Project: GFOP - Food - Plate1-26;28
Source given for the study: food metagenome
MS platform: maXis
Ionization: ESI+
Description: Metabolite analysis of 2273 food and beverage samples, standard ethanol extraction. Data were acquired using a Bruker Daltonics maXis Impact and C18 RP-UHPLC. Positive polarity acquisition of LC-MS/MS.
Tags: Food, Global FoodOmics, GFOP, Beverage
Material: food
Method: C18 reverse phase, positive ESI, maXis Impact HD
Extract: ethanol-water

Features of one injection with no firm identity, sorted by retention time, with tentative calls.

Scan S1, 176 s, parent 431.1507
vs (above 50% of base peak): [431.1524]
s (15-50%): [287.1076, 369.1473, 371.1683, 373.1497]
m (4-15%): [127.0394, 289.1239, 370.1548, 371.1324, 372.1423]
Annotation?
C17H28NaO11+; most likely C17H28O11 as [M+Na]+. No structure assigned. Likely class: Saccharolipids. This scan alone may not settle the call. Confidence 0.91.
Peak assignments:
  431.1524 C17H28NaO11+ (precursor)
  373.1497 C17H25O9+
  372.1423 C17H24O9+•
  371.1324 C17H23O9+
  289.1239 C11H22NaO7+
  127.0394 C6H7O3+

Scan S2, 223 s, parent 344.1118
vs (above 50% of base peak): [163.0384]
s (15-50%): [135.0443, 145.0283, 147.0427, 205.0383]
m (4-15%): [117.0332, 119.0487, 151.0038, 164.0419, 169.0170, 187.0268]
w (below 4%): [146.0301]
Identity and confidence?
C18H18NO6+; most likely C18H17NO6 as [M+H]+. No structure assigned. Confidence 0.73.
Possible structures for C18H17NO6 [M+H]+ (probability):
  0.35 O=C(C=Cc1ccc(O)c(O)c1)NC(Cc1ccc(O)cc1)C(=O)O
  0.65 not listed
Peak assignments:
  163.0384 C9H7O3+
  147.0427 C9H7O2+
  145.0283 C9H5O2+
  135.0443 C8H7O2+
  119.0487 C8H7O+
  117.0332 C8H5O+

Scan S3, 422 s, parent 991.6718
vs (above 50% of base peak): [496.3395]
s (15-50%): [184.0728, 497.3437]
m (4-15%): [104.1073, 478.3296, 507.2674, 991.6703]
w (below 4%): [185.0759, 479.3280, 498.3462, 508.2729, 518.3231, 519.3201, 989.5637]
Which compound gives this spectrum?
Tentative composition C48H101N2O14P2+. Likely class: Glycerophospholipids. Confidence 0.82.
Peak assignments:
  991.6703 C48H101N2O14P2+ (precursor)
  184.0728 C5H15NO4P+
  104.1073 C5H14NO+

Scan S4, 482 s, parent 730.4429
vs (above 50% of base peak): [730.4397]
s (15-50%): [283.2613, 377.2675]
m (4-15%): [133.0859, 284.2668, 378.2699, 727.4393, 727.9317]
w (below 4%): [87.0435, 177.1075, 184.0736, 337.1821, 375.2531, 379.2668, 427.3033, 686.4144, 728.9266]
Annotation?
Fragments with one fitting formula: 133.0859 C6H13O3+, 87.0435 C4H7O2+.

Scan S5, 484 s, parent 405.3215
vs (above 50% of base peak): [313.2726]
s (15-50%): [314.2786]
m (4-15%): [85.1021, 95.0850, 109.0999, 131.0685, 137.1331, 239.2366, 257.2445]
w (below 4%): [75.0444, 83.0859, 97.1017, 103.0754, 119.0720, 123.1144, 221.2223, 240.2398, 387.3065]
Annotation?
Candidate ion formulas, none certain: C22H45O6+, score 0.63; C23H41N4O2+, score 0.17. If right, neutral C22H44O6, [M+H]+. Assuming C22H45O6+: main product ions: 313.2726 C19H37O3+, 239.2366 C16H31O+, 137.1331 C10H17+, 109.0999 C8H13+, 95.0850 C7H11+.

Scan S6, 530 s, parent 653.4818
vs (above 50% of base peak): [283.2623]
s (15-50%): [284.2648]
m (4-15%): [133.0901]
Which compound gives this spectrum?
[M+H]+ of C34H68O11; a weak lead is CCCCCCCCCCCCCCCC(=O)OCCOCCOCCOCCOCCOCCOCCOCCOCCO or something close to it. Confidence 0.64.
Possible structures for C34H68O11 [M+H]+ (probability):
  0.64 CCCCCCCCCCCCCCCC(=O)OCCOCCOCCOCCOCCOCCOCCOCCOCCO
  0.36 not listed
Peak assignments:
  283.2623 C18H35O2+

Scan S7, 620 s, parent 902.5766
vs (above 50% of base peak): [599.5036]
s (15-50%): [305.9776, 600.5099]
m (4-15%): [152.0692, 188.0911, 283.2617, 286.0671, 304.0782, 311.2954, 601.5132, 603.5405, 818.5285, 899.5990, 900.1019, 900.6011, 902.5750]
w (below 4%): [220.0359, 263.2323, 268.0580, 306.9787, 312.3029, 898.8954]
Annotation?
Tentative composition C47H85NO13P+. Confidence 0.68.
Peak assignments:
  902.5750 C47H85NO13P+ (precursor)
  818.5285 C46H77NO9P+
  599.5036 C39H67O4+
  304.0782 C8H19NO9P+
  286.0671 C8H17NO8P+
  283.2617 C18H35O2+
  188.0911 C8H14NO4+

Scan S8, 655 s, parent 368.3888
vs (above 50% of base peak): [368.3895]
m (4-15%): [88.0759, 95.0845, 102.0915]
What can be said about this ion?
Tentative composition C24H50NO+. Confidence 0.76.
Possible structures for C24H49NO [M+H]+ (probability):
  0.35 4-icosylmorpholine, CCCCCCCCCCCCCCCCCCCCN1CCOCC1
  0.04 N-docosylacetamide, CCCCCCCCCCCCCCCCCCCCCCNC(C)=O
  0.61 not listed
Peak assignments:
  368.3895 C24H50NO+ (precursor)
  102.0915 C5H12NO+
  95.0845 C7H11+
  88.0759 C4H10NO+
